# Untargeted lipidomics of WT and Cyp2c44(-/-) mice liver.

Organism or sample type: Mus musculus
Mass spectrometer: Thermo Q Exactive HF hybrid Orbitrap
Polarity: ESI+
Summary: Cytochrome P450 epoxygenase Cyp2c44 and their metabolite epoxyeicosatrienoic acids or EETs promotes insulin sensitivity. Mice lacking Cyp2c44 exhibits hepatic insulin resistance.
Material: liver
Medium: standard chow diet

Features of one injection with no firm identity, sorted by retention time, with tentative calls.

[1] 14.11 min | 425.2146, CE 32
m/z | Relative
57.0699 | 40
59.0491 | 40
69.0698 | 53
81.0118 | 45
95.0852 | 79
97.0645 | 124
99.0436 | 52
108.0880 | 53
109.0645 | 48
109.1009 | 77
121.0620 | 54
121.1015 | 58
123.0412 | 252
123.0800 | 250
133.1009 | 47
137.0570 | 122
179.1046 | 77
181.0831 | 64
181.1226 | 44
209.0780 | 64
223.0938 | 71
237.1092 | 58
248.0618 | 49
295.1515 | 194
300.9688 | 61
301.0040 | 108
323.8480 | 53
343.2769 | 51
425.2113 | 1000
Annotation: Best ion formula, uncertain: C20H34NaO8+. The spectrum may be mixed.
Peaks: 425.2113: precursor; 295.1515: C14H24NaO5+; 237.1092: C11H18NaO4+; 223.0938: C10H16NaO4+; 209.0780: C9H14NaO4+; 181.1226: C11H17O2+; 181.0831: C8H14NaO3+; 179.1046: C9H16NaO2+; 137.0570: C6H10NaO2+; 133.1009: C10H13+; 123.0412: C5H8NaO2+; 121.0620: C6H10NaO+; 109.1009: C8H13+; 109.0645: C7H9O+; 99.0436: C5H7O2+; 97.0645: C6H9O+; 95.0852: C7H11+; 69.0698: C5H9+; 59.0491: C3H7O+; 57.0699: C4H9+
Ranked candidates for C20H34O8 [M+Na]+: Botcinolide, CCCCC(O)C=CC(=O)OC1C(C)OC(=O)C(C)C(O)C(C)(O)C(O)C1C 0.22; none of these 0.78

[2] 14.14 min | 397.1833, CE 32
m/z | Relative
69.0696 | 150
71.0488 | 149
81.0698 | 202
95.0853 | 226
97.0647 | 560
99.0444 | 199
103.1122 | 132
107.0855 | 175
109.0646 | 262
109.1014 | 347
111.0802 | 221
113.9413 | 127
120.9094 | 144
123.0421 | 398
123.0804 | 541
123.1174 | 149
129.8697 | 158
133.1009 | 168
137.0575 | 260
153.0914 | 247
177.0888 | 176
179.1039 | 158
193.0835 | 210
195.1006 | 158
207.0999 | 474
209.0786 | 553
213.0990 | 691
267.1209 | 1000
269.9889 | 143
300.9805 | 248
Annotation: Likely formula C18H30O8 ([M+Na]+, ion C18H30NaO8+). Another ion of the same compound would help confirm this. The spectrum may be mixed.
Peaks: 209.0786: C9H14NaO4+; 195.1006: C11H15O3+; 193.0835: C9H14NaO3+; 179.1039: C9H16NaO2+; 177.0888: C9H14NaO2+; 153.0914: C9H13O2+; 137.0575: C6H10NaO2+; 133.1009: C10H13+; 123.0421: C5H8NaO2+; 111.0802: C7H11O+; 109.1014: C8H13+; 109.0646: C7H9O+; 107.0855: C8H11+; 103.1122: C6H15O+; 99.0444: C5H7O2+; 97.0647: C6H9O+; 95.0853: C7H11+; 81.0698: C6H9+; 71.0488: C4H7O+; 69.0696: C5H9+

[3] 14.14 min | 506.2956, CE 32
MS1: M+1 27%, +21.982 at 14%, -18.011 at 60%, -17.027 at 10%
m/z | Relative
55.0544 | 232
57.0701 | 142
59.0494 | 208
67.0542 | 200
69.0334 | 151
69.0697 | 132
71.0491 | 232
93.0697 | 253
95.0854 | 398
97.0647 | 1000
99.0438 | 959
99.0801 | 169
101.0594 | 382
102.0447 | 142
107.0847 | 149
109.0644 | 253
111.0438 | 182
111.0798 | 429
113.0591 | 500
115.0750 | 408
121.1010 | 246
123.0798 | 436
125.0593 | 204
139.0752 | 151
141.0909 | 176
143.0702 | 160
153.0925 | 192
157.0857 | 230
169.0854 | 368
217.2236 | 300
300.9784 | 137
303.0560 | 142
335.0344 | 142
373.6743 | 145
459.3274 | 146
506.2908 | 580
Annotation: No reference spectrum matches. Formula candidates: C24H44NO10+, score 0.60. Under C24H44NO10+: main product ions: 169.0854 C9H13O3+, 157.0857 C8H13O3+, 143.0702 C7H11O3+, 141.0909 C8H13O2+, 139.0752 C8H11O2+, 125.0593 C7H9O2+, 115.0750 C6H11O2+, 113.0591 C6H9O2+, 111.0798 C7H11O+, 111.0438 C6H7O2+, 109.0644 C7H9O+, 107.0847 C8H11+, 101.0594 C5H9O2+, 99.0801 C6H11O+, 99.0438 C5H7O2+, 97.0647 C6H9O+, 95.0854 C7H11+, 93.0697 C7H9+, 71.0491 C4H7O+, 69.0697 C5H9+, 69.0334 C4H5O+, 67.0542 C5H7+, 59.0494 C3H7O+, 57.0701 C4H9+, 55.0544 C4H7+.

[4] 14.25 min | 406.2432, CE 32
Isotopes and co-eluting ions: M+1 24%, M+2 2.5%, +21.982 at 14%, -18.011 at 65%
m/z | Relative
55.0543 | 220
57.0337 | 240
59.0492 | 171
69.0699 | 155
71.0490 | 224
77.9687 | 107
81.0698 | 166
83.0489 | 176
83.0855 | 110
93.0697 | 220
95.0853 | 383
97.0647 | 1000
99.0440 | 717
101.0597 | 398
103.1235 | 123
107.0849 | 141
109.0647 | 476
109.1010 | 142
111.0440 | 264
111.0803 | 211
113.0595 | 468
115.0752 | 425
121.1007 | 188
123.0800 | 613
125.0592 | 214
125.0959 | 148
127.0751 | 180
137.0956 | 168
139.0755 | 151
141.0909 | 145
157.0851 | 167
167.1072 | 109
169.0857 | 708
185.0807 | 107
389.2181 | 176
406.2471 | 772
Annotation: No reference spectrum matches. Formula candidates: C19H36NO8+, score 0.85. Top candidate: [M+NH4]+ of C19H32O8. Under C19H36NO8+: assigned ions: 389.2181 C19H33O8+, 185.0807 C9H13O4+, 169.0857 C9H13O3+, 167.1072 C10H15O2+, 157.0851 C8H13O3+, 141.0909 C8H13O2+, 139.0755 C8H11O2+, 137.0956 C9H13O+, 127.0751 C7H11O2+, 125.0959 C8H13O+, 125.0592 C7H9O2+, 115.0752 C6H11O2+, 113.0595 C6H9O2+, 111.0803 C7H11O+, 111.0440 C6H7O2+, 109.1010 C8H13+, 109.0647 C7H9O+, 107.0849 C8H11+, 101.0597 C5H9O2+, 99.0440 C5H7O2+, 97.0647 C6H9O+, 95.0853 C7H11+, 93.0697 C7H9+, 83.0855 C6H11+, 83.0489 C5H7O+, 81.0698 C6H9+, 71.0490 C4H7O+, 69.0699 C5H9+, 59.0492 C3H7O+, 57.0337 C3H5O+, 55.0543 C4H7+.

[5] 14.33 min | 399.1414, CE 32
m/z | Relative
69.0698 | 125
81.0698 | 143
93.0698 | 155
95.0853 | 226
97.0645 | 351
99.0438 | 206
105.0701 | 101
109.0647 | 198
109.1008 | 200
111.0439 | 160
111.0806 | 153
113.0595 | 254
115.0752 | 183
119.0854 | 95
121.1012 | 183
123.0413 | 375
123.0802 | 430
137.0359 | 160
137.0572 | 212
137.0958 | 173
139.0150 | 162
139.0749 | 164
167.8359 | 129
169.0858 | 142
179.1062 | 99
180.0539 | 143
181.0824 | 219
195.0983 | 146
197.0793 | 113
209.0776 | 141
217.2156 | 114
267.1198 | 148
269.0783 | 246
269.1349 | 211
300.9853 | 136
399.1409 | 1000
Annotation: Best ion formula, uncertain: C20H24NaO7+. The spectrum may be mixed.
Peaks: 399.1409: precursor; 269.0783: C14H14NaO4+; 267.1198: C12H20NaO5+; 209.0776: C9H14NaO4+; 195.0983: C9H16NaO3+; 181.0824: C8H14NaO3+; 180.0539: C11H9NaO+•; 179.1062: C11H15O2+; 169.0858: C9H13O3+; 139.0749: C8H11O2+; 137.0958: C9H13O+; 137.0572: C6H10NaO2+; 123.0413: C5H8NaO2+; 119.0854: C9H11+; 115.0752: C6H11O2+; 113.0595: C6H9O2+; 111.0806: C7H11O+; 111.0439: C6H7O2+; 109.1008: C8H13+; 109.0647: C7H9O+; 105.0701: C8H9+; 99.0438: C5H7O2+; 97.0645: C6H9O+; 95.0853: C7H11+; 93.0698: C7H9+; 81.0698: C6H9+; 69.0698: C5H9+

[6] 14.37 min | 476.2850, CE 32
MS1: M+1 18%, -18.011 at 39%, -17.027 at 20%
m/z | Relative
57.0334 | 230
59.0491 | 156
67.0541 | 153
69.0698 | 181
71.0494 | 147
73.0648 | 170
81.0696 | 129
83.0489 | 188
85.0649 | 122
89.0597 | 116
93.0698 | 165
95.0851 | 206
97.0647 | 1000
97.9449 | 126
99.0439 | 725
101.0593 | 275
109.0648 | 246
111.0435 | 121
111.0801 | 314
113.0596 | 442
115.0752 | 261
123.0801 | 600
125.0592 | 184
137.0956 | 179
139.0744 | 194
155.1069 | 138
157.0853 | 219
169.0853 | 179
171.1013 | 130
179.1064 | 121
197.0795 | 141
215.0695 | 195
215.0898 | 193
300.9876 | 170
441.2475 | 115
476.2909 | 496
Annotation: Best ion formula, uncertain: C23H42NO9+.
Peaks: 441.2475: C23H37O8+; 215.0898: C10H15O5+; 215.0695: C13H11O3+; 197.0795: C10H13O4+; 179.1064: C11H15O2+; 171.1013: C9H15O3+; 169.0853: C9H13O3+; 157.0853: C8H13O3+; 155.1069: C9H15O2+; 139.0744: C8H11O2+; 137.0956: C9H13O+; 125.0592: C7H9O2+; 115.0752: C6H11O2+; 113.0596: C6H9O2+; 111.0801: C7H11O+; 111.0435: C6H7O2+; 109.0648: C7H9O+; 101.0593: C5H9O2+; 99.0439: C5H7O2+; 97.0647: C6H9O+; 95.0851: C7H11+; 93.0698: C7H9+; 89.0597: C4H9O2+; 85.0649: C5H9O+; 83.0489: C5H7O+; 81.0696: C6H9+; 73.0648: C4H9O+; 71.0494: C4H7O+; 69.0698: C5H9+; 67.0541: C5H7+; 59.0491: C3H7O+; 57.0334: C3H5O+

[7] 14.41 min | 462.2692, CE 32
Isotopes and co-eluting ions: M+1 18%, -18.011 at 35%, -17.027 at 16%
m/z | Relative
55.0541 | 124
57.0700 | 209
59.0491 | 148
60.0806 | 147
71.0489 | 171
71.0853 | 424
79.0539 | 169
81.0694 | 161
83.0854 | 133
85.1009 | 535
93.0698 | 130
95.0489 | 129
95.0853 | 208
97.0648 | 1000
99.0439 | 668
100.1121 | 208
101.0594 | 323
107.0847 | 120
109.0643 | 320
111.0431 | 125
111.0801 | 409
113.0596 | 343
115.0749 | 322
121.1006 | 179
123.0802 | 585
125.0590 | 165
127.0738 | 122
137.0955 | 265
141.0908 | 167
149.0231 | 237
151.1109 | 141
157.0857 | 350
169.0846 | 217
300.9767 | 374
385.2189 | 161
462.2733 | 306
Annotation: Best ion formula, uncertain: C26H40NO4S+. This spectrum alone may not be enough to confirm it.
Peaks: 385.2189: C24H33O2S+; 169.0846: C9H13O3+; 157.0857: C8H13O3+; 151.1109: C10H15O+; 149.0231: C8H5O3+; 141.0908: C8H13O2+; 137.0955: C9H13O+; 125.0590: C7H9O2+; 115.0749: C6H11O2+; 113.0596: C6H9O2+; 111.0801: C7H11O+; 111.0431: C6H7O2+; 109.0643: C7H9O+; 107.0847: C8H11+; 101.0594: C5H9O2+; 100.1121: C6H14N+; 99.0439: C5H7O2+; 97.0648: C6H9O+; 95.0853: C7H11+; 95.0489: C6H7O+; 93.0698: C7H9+; 85.1009: C6H13+; 83.0854: C6H11+; 81.0694: C6H9+; 79.0539: C6H7+; 71.0853: C5H11+; 71.0489: C4H7O+; 60.0806: C3H10N+; 59.0491: C3H7O+; 57.0700: C4H9+; 55.0541: C4H7+

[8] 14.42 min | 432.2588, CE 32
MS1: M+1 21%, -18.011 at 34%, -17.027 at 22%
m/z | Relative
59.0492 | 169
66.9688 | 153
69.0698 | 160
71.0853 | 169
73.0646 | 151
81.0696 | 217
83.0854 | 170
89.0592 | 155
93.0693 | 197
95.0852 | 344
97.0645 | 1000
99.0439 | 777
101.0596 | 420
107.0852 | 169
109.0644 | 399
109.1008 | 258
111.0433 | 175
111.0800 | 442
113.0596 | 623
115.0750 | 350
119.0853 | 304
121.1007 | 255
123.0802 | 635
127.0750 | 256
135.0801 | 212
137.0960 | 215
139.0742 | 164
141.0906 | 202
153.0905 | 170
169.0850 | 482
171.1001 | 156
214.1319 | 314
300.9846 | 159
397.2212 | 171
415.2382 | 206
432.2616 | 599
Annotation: Likely formula C21H34O8 ([M+NH4]+, ion C21H38NO8+).
Peaks: 432.2616: precursor; 397.2212: C21H33O7+; 169.0850: C9H13O3+; 153.0905: C9H13O2+; 141.0906: C8H13O2+; 139.0742: C8H11O2+; 137.0960: C9H13O+; 135.0801: C9H11O+; 127.0750: C7H11O2+; 119.0853: C9H11+; 115.0750: C6H11O2+; 113.0596: C6H9O2+; 111.0800: C7H11O+; 111.0433: C6H7O2+; 109.1008: C8H13+; 109.0644: C7H9O+; 107.0852: C8H11+; 101.0596: C5H9O2+; 99.0439: C5H7O2+; 97.0645: C6H9O+; 95.0852: C7H11+; 93.0693: C7H9+; 89.0592: C4H9O2+; 83.0854: C6H11+; 81.0696: C6H9+; 73.0646: C4H9O+; 71.0853: C5H11+; 69.0698: C5H9+; 59.0492: C3H7O+
